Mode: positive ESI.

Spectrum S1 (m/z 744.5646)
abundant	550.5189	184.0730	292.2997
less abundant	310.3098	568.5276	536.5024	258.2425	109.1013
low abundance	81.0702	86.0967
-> Low-mass fragments fit 109.1013 C8H13+, 86.0967 C5H12N+, 81.0702 C6H9+. No formula scored well. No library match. Eluted at 9.3 min.

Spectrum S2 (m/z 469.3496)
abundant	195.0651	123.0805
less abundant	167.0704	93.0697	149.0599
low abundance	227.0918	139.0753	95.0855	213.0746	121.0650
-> Ion formula probably C27H49O6+. Estimated probability 0.74. Eluted at 9.3 min.
Annotated peaks: 93.0697 C7H9+; 95.0855 C7H11+; 123.0805 C8H11O+; 139.0753 C8H11O2+; 149.0599 C9H9O2+; 167.0704 C9H11O3+; 195.0651 C10H11O4+; 227.0918 C11H15O5+

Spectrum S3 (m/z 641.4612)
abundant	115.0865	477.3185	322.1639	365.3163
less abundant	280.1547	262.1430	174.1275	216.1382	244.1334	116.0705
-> Low-mass fragments fit 174.1275 C12H16N+, 116.0705 C5H10NO2+, 115.0865 C5H11N2O+. No formula scored well. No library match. Eluted at 9.1 min.

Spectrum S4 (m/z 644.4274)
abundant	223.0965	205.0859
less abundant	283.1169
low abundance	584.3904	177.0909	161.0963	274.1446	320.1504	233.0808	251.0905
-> Ranked ion formulas (unconfirmed): C36H58N3O7+ 0.11. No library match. Eluted at 8.9 min.

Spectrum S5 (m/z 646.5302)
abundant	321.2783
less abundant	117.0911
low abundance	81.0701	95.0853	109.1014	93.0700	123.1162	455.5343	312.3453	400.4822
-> Low-mass fragments fit 109.1014 C8H13+, 95.0853 C7H11+, 93.0700 C7H9+, 81.0701 C6H9+. Ranked ion formulas (unconfirmed): C42H68N3O2+ 0.20. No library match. Eluted at 9.5 min.

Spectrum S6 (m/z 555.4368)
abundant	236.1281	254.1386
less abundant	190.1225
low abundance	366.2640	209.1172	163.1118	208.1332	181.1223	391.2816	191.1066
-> Ion formula probably C31H59N2O6+. This ion alone may not settle the call. Estimated probability 0.86. Eluted at 9.1 min.
Annotated peaks: 163.1118 C11H15O+; 181.1223 C11H17O2+; 190.1225 C12H16NO+; 208.1332 C12H18NO2+; 209.1172 C12H17O3+; 236.1281 C13H18NO3+; 254.1386 C13H20NO4+; 366.2640 C21H36NO4+; 391.2816 C19H39N2O6+

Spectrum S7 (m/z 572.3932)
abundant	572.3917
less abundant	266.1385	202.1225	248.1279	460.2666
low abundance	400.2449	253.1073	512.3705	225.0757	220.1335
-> Losses from the precursor: C2H4O2 to 512.3705. Ranked ion formulas (unconfirmed): C27H59NO9P+ 0.08. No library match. Eluted at 9.2 min.

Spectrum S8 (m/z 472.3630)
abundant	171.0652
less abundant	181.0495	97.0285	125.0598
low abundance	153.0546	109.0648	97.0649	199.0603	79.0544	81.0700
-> Ion C26H50NO6+, likely [M+NH4]+ of C26H46O6; structure open. Estimated probability 0.88. Eluted at 9.0 min.
Annotated peaks: 79.0544 C6H7+; 97.0285 C5H5O2+; 97.0649 C6H9O+; 109.0648 C7H9O+; 125.0598 C7H9O2+; 153.0546 C8H9O3+; 171.0652 C8H11O4+; 181.0495 C9H9O4+; 199.0603 C9H11O5+

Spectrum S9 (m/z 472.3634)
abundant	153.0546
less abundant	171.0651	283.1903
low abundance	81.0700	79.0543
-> Ion formula probably C26H50NO6+. Estimated probability 0.56. Eluted at 8.8 min.
Annotated peaks: 153.0546 C8H9O3+; 171.0651 C8H11O4+; 283.1903 C16H27O4+

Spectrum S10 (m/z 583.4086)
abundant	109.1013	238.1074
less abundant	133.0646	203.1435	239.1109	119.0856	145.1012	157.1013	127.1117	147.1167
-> Low-mass fragments fit 157.1013 C12H13+, 147.1167 C11H15+, 145.1012 C11H13+, 119.0856 C9H11+, 109.1013 C8H13+. Ranked ion formulas (unconfirmed): C35H55N2O5+ 0.08. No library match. Eluted at 9.0 min.

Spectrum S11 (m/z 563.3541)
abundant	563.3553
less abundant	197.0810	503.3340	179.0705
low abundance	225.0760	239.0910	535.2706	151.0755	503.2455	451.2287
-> Ion C30H52NaO8+, likely [M+Na]+ of C30H52O8; structure open. This ion alone may not settle the call. Estimated probability 0.77. Eluted at 8.9 min.
Annotated peaks: 151.0755 C9H11O2+; 179.0705 C10H11O3+; 197.0810 C10H13O4+; 225.0760 C11H13O5+; 239.0910 C12H15O5+; 451.2287 C22H36NaO8+; 503.3340 C28H48NaO6+; 563.3553 C30H52NaO8+ precursor

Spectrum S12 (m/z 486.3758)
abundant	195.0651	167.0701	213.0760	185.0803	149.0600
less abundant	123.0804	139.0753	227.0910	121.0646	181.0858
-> Ion C27H52NO6+, likely [M+NH4]+ of C27H48O6; structure open. A better scan would help confirm this. Estimated probability 0.77. Eluted at 9.4 min.
Annotated peaks: 121.0646 C8H9O+; 123.0804 C8H11O+; 139.0753 C8H11O2+; 149.0600 C9H9O2+; 167.0701 C9H11O3+; 181.0858 C10H13O3+; 185.0803 C9H13O4+; 195.0651 C10H11O4+; 213.0760 C10H13O5+; 227.0910 C11H15O5+

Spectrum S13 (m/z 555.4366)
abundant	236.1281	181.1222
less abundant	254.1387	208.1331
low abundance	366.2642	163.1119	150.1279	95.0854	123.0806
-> Ranked ion formulas (unconfirmed): C31H59N2O6+ 0.60. Assuming C31H59N2O6+: fragment formulas: 366.2642 C21H36NO4+, 254.1387 C13H20NO4+, 236.1281 C13H18NO3+, 208.1331 C12H18NO2+, 181.1222 C11H17O2+. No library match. Eluted at 8.8 min.

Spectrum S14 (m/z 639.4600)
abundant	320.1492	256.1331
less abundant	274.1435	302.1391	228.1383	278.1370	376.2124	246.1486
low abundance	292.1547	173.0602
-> Ranked ion formulas (unconfirmed): C35H63N2O8+ 0.15. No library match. Eluted at 8.8 min.

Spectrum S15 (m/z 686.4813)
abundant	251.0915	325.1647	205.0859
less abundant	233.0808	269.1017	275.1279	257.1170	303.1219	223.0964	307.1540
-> Ion formula probably C37H68NO10+. Estimated probability 0.74. Eluted at 9.7 min.
Annotated peaks: 205.0859 C12H13O3+; 223.0964 C12H15O4+; 233.0808 C13H13O4+; 251.0915 C13H15O5+; 257.1170 C16H17O3+; 269.1017 C13H17O6+; 275.1279 C16H19O4+; 303.1219 C17H19O5+; 307.1540 C17H23O5+; 325.1647 C17H25O6+

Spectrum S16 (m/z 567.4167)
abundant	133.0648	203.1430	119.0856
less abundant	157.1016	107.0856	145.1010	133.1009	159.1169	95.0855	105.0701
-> [M+H]+ of C40H54O2; a weak lead is 4'-hydroxyechinenone, CC(C=CC=C(C)C=CC1=C(C)C(=O)CCC1(C)C)=CC=CC=C(C)C=CC=C(C)C=CC1=C(C)C(O)CCC1(C)C or something close to it. Class: Prenol lipids. Estimated probability 0.51. Eluted at 9.6 min.
Annotated peaks: 95.0855 C7H11+; 105.0701 C8H9+; 107.0856 C8H11+; 119.0856 C9H11+; 133.0648 C9H9O+; 133.1009 C10H13+; 145.1010 C11H13+; 157.1016 C12H13+; 159.1169 C12H15+; 203.1430 C14H19O+
Chance of each structure for C40H54O2 [M+H]+: 3'-Hydroxyechinenone, CC(C=CC=C(C)C=CC1=C(C)CC(O)CC1(C)C)=CC=CC=C(C)C=CC=C(C)C=CC1=C(C)C(=O)CCC1(C)C 0.17; 4'-hydroxyechinenone, CC(C=CC=C(C)C=CC1=C(C)C(=O)CCC1(C)C)=CC=CC=C(C)C=CC=C(C)C=CC1=C(C)C(O)CCC1(C)C 0.10; CC(C=CC=C(C)C=CC1=C(C)C(=O)CCC1(C)C)=CC=CC=C(C)C=CC=C(C)C=CC1=C(C)CCC(O)C1(C)C 0.04; other 0.69

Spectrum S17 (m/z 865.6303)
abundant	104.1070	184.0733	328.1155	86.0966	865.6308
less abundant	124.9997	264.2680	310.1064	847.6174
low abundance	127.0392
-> Ion formula probably C45H90N2O11P+. Estimated probability 0.51. Eluted at 9.6 min.
Annotated peaks: 86.0966 C5H12N+; 104.1070 C5H14NO+; 124.9997 C2H6O4P+; 127.0392 C6H7O3+; 184.0733 C5H15NO4P+; 264.2680 C18H34N+; 328.1155 C11H23NO8P+; 847.6174 C45H88N2O10P+; 865.6308 C45H90N2O11P+ precursor

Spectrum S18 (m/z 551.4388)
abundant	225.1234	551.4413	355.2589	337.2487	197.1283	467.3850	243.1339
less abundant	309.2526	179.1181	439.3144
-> Ion formula probably C32H59N2O5+. Class: Carboxylic acids and derivatives. Estimated probability 0.76. Eluted at 9.3 min.
Annotated peaks: 179.1181 C10H15N2O+; 197.1283 C10H17N2O2+; 225.1234 C11H17N2O3+; 243.1339 C11H19N2O4+; 309.2526 C18H33N2O2+; 337.2487 C19H33N2O3+; 355.2589 C19H35N2O4+; 439.3144 C24H43N2O5+; 467.3850 C27H51N2O4+; 551.4413 C32H59N2O5+ precursor

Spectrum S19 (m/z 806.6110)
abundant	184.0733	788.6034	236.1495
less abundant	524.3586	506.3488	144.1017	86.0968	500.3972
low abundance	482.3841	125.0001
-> Losses from the precursor: H2O to 788.6034. Low-mass fragments fit 86.0968 C5H12N+. No formula scored well. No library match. Eluted at 9.1 min.

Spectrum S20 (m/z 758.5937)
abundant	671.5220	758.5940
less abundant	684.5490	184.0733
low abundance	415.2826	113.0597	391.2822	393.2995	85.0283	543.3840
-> No formula scored well. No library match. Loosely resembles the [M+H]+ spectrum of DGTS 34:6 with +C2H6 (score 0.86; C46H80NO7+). Eluted at 9.2 min.

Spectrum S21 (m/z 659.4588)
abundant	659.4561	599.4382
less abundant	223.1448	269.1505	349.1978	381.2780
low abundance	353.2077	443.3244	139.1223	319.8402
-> Ion C36H64N2NaO7+, likely [M+Na]+ of C36H64N2O7; structure open. Estimated probability 0.84. Eluted at 9.5 min.
Annotated peaks: 139.1223 C8H15N2+; 381.2780 C24H38NaO2+; 599.4382 C34H60N2NaO5+; 659.4561 C36H64N2NaO7+ precursor

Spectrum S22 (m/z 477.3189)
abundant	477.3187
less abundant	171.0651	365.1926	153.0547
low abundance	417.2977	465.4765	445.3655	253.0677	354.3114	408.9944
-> Ion C26H46NaO6+, likely [M+Na]+ of C26H46O6; structure open. Estimated probability 0.87. Eluted at 8.9 min.
Annotated peaks: 153.0547 C8H9O3+; 171.0651 C8H11O4+; 253.0677 C10H14NaO6+; 365.1926 C18H30NaO6+; 417.2977 C24H42NaO4+; 477.3187 C26H46NaO6+ precursor

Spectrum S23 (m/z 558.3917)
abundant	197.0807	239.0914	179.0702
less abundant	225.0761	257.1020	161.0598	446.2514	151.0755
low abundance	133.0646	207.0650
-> Ranked ion formulas (unconfirmed): C30H57NO6P+ 0.42. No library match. Eluted at 8.9 min.

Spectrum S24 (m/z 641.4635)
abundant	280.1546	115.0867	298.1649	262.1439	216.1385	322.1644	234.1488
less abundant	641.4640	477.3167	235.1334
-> Low-mass fragments fit 115.0867 C5H11N2O+. No formula scored well. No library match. Eluted at 9.0 min.

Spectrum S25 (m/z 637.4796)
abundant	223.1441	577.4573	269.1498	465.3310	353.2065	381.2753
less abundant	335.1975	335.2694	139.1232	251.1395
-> Ion C36H65N2O7+, likely [M+H]+ of C36H64N2O7; structure open. This ion alone may not settle the call. Estimated probability 0.82. Eluted at 9.5 min.
Annotated peaks: 139.1232 C8H15N2+; 223.1441 C12H19N2O2+; 251.1395 C13H19N2O3+; 269.1498 C13H21N2O4+; 335.1975 C18H27N2O4+; 335.2694 C20H35N2O2+; 353.2065 C18H29N2O5+; 381.2753 C21H37N2O4+; 465.3310 C26H45N2O5+; 577.4573 C34H61N2O5+

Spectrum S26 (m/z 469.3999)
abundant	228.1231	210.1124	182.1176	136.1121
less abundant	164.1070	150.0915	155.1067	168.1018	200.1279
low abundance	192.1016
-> Ion formula probably C27H53N2O4+. This ion alone may not settle the call. Estimated probability 0.69. Eluted at 9.1 min.
Annotated peaks: 136.1121 C9H14N+; 150.0915 C9H12NO+; 155.1067 C9H15O2+; 164.1070 C10H14NO+; 168.1018 C9H14NO2+; 182.1176 C10H16NO2+; 192.1016 C11H14NO2+; 200.1279 C10H18NO3+; 210.1124 C11H16NO3+; 228.1231 C11H18NO4+

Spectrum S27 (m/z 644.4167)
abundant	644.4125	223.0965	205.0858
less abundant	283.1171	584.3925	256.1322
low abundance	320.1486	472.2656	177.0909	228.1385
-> Ranked ion formulas (unconfirmed): C37H58NO8+ 0.60. Assuming C37H58NO8+: fragment formulas: 584.3925 C35H54NO6+, 320.1486 C17H22NO5+, 283.1171 C14H19O6+, 256.1322 C16H18NO2+, 228.1385 C15H18NO+, 223.0965 C12H15O4+, 205.0858 C12H13O3+, 177.0909 C11H13O2+. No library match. Eluted at 8.9 min.

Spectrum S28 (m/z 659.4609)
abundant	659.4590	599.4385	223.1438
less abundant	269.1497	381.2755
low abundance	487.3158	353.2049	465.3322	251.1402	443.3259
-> Ion C36H64N2NaO7+, likely [M+Na]+ of C36H64N2O7; structure open. Estimated probability 0.86. Eluted at 9.5 min.
Annotated peaks: 223.1438 C12H19N2O2+; 353.2049 C16H30N2NaO5+; 487.3158 C26H44N2NaO5+; 599.4385 C34H60N2NaO5+; 659.4590 C36H64N2NaO7+ precursor

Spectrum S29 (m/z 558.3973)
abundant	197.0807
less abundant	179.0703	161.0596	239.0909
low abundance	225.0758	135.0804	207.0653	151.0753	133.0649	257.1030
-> Ion C30H56NO8+, likely [M+NH4]+ of C30H52O8; structure open. Estimated probability 0.81. Eluted at 8.9 min.
Annotated peaks: 133.0649 C9H9O+; 135.0804 C9H11O+; 151.0753 C9H11O2+; 161.0596 C10H9O2+; 179.0703 C10H11O3+; 197.0807 C10H13O4+; 207.0653 C11H11O4+; 225.0758 C11H13O5+; 239.0909 C12H15O5+; 257.1030 C12H17O6+

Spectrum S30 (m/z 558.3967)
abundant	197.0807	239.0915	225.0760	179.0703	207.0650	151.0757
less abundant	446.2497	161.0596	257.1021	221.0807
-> Ion C30H56NO8+, likely [M+NH4]+ of C30H52O8; structure open. Estimated probability 0.79. Eluted at 8.8 min.
Annotated peaks: 151.0757 C9H11O2+; 161.0596 C10H9O2+; 179.0703 C10H11O3+; 197.0807 C10H13O4+; 207.0650 C11H11O4+; 221.0807 C12H13O4+; 225.0760 C11H13O5+; 239.0915 C12H15O5+; 257.1021 C12H17O6+

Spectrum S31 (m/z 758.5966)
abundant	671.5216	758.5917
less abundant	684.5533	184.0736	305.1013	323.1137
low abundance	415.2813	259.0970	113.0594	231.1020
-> No formula scored well. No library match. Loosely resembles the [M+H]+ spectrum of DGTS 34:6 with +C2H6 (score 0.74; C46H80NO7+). Eluted at 9.4 min.

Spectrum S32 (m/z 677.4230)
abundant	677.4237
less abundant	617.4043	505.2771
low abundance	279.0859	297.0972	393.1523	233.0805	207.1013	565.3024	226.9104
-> Ion formula probably C36H62NaO10+. A better scan would help confirm this. Estimated probability 0.62. Eluted at 8.9 min.
Annotated peaks: 207.1013 C12H15O3+; 233.0805 C13H13O4+; 279.0859 C14H15O6+; 297.0972 C14H17O7+; 393.1523 C18H26NaO8+; 505.2771 C26H42NaO8+; 677.4237 C36H62NaO10+ precursor

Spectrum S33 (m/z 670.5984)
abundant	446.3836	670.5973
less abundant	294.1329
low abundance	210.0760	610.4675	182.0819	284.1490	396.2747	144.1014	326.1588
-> Ion formula probably C40H80NO6+. Estimated probability 0.60. Eluted at 9.6 min.
Annotated peaks: 144.1014 C7H14NO2+; 182.0819 C9H12NO3+; 446.3836 C25H52NO5+; 670.5973 C40H80NO6+ precursor

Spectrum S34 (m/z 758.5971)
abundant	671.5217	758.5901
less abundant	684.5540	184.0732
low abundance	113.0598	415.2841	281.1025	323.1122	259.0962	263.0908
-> Ranked ion formulas (unconfirmed): C46H80NO7+ 0.18. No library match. Eluted at 9.5 min.

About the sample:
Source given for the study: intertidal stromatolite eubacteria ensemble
Mass spectrometer: Q Exactive
Preparation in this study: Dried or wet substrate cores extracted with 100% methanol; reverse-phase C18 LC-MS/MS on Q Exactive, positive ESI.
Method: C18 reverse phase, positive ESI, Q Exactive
Time: day 2
Core depth: 0-1cm
Material: stromatolite substrate core
Setting: Middle of pool
Extract: methanol (100%)
Data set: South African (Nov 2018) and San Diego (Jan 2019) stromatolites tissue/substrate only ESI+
